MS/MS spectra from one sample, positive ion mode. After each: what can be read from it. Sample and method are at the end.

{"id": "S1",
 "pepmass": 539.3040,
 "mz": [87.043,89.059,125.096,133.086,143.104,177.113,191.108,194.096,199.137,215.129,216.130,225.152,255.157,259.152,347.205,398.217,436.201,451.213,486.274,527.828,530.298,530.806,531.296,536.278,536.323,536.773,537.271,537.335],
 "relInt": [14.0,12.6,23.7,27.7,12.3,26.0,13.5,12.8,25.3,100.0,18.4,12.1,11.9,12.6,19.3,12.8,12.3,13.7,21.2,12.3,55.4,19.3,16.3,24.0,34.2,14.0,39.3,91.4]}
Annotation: By mass alone: 133.086 C6H13O3+, 125.096 C8H13O+, 89.059 C4H9O2+, 87.043 C4H7O2+. Formula: undetermined. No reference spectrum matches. It comes off at 235 s.

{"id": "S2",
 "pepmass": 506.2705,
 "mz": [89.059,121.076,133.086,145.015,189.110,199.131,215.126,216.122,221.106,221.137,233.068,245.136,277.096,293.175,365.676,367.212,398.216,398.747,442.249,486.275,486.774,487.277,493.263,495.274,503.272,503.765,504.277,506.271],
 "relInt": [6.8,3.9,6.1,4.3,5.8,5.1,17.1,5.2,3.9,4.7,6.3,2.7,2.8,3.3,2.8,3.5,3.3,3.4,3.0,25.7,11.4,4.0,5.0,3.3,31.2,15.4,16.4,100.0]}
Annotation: Best ion formula, uncertain: C25H41NNaO8+. This ion alone may not settle the call. It comes off at 231 s.

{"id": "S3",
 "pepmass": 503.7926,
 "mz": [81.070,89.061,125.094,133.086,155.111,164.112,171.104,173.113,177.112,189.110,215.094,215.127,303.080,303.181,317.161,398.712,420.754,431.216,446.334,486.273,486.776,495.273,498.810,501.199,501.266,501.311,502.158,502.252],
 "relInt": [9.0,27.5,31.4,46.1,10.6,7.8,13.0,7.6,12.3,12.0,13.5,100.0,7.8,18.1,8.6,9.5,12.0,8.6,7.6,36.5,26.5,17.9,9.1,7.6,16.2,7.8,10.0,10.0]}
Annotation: By mass alone: 133.086 C6H13O3+, 81.070 C6H9+. Formula: undetermined. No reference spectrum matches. It comes off at 232 s.

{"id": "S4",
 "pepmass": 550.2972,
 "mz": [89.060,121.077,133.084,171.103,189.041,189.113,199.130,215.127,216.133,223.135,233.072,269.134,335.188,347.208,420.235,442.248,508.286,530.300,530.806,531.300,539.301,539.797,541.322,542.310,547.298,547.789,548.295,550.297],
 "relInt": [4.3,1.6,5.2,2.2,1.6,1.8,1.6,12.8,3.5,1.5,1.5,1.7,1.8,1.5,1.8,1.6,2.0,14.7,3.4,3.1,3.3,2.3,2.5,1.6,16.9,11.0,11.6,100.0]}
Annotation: Losses from the precursor: C2H2O to 508.286. By mass alone: 89.060 C4H9O2+. Formula: undetermined. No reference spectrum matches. It comes off at 234 s.

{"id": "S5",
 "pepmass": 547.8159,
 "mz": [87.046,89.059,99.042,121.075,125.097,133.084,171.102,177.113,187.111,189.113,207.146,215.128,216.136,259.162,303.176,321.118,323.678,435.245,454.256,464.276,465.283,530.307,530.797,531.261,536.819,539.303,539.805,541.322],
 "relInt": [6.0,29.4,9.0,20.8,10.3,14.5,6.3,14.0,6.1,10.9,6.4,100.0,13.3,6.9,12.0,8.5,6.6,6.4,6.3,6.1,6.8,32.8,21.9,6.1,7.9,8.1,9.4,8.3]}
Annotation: By mass alone: 89.059 C4H9O2+. Formula: undetermined. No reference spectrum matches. It comes off at 235 s.

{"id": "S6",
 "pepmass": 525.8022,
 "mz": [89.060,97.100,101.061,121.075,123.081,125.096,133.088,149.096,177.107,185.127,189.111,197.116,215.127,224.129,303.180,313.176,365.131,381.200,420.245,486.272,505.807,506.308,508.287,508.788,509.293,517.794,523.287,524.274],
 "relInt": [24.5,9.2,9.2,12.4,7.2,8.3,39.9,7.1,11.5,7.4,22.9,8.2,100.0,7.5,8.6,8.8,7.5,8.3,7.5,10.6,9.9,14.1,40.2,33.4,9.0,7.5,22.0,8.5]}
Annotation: By mass alone: 149.096 C10H13O+, 123.081 C8H11O+, 89.060 C4H9O2+. Formula: undetermined. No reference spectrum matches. It comes off at 234 s.

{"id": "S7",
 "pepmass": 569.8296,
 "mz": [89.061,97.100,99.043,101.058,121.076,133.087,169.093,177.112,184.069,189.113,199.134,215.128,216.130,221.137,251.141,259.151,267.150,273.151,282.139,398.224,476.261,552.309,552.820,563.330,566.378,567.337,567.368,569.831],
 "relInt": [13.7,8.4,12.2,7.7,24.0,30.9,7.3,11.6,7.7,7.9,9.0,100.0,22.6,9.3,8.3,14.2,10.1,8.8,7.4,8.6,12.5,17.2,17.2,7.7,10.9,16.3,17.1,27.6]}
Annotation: By mass alone: 121.076 C7H9N2+, 97.100 C7H13+. Formula: undetermined. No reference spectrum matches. It comes off at 237 s.

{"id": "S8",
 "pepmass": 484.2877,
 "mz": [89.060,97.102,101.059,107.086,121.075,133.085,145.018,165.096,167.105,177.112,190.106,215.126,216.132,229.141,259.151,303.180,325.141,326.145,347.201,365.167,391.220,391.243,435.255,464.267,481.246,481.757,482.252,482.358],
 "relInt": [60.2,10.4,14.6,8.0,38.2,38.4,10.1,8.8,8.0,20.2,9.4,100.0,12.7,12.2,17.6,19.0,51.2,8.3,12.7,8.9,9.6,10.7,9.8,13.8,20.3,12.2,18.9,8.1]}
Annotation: Best ion formula, uncertain: C25H42NO8+. A better scan would help confirm this. It comes off at 232 s.

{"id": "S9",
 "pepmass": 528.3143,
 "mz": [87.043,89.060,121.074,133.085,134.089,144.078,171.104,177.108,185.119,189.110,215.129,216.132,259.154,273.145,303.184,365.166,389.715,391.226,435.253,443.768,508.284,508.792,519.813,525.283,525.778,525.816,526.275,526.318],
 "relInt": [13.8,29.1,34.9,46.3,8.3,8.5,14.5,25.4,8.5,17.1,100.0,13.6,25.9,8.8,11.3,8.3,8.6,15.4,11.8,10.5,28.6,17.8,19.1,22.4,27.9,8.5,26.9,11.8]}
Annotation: By mass alone: 87.043 C4H7O2+. Formula: undetermined. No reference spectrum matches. It comes off at 235 s.

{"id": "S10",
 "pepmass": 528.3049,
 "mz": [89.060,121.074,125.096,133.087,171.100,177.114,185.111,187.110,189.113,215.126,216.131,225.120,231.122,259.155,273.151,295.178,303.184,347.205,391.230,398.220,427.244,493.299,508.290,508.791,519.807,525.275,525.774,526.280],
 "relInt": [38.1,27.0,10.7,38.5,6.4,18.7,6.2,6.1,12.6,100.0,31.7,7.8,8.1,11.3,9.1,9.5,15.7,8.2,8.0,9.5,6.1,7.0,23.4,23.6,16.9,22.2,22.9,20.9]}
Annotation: By mass alone: 125.096 C8H13O+, 89.060 C4H9O2+. Formula: undetermined. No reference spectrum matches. It comes off at 234 s.

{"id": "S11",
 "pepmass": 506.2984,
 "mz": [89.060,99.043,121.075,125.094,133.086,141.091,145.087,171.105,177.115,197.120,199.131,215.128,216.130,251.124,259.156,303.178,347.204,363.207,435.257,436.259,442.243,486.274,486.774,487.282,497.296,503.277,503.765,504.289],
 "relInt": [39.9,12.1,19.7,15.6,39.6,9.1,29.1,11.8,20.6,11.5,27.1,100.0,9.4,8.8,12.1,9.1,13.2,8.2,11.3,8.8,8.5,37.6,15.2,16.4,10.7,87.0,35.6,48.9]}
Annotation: By mass alone: 141.091 C8H13O2+, 133.086 C6H13O3+, 121.075 C7H9N2+, 89.060 C4H9O2+. Formula: undetermined. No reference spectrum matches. It comes off at 233 s.

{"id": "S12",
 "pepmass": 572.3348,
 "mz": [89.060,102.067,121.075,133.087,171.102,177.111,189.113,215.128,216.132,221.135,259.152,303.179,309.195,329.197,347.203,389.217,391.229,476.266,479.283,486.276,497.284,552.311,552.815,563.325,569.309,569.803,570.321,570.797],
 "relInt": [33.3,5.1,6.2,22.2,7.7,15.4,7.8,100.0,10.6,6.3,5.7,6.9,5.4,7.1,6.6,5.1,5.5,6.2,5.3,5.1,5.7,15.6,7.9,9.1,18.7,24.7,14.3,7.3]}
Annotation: By mass alone: 121.075 C7H9N2+, 89.060 C4H9O2+. Formula: undetermined. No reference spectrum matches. It comes off at 238 s.

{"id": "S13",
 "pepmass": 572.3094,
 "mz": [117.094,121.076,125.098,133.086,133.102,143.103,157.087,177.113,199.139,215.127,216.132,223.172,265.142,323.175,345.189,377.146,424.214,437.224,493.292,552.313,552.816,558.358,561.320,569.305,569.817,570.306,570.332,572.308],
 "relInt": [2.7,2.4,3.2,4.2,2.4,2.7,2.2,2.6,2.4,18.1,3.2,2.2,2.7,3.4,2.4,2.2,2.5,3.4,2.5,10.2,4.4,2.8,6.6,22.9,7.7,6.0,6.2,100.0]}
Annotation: By mass alone: 133.086 C6H13O3+, 121.076 C7H9N2+. Formula: undetermined. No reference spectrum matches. It comes off at 235 s.

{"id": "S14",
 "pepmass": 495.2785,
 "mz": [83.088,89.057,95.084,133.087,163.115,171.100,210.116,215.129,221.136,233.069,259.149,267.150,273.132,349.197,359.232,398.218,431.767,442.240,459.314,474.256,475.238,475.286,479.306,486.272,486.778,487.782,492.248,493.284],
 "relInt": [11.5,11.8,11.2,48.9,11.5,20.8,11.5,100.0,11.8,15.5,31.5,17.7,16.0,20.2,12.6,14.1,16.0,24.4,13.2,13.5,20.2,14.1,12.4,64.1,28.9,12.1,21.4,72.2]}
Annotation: Best ion formula, uncertain: C23H43O11+. A better scan would help confirm this. Much of the strong signal is not assigned to this ion. It comes off at 232 s.

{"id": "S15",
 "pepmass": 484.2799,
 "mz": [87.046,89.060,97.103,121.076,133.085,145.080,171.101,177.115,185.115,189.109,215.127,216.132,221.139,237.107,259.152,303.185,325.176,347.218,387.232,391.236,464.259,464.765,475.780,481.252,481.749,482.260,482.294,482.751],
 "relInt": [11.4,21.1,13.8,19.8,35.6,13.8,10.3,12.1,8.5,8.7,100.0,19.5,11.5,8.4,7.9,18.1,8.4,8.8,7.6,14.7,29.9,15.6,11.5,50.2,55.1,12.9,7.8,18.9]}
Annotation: By mass alone: 171.101 C9H15O3+, 121.076 C7H9N2+, 89.060 C4H9O2+. Formula: undetermined. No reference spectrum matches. It comes off at 231 s.
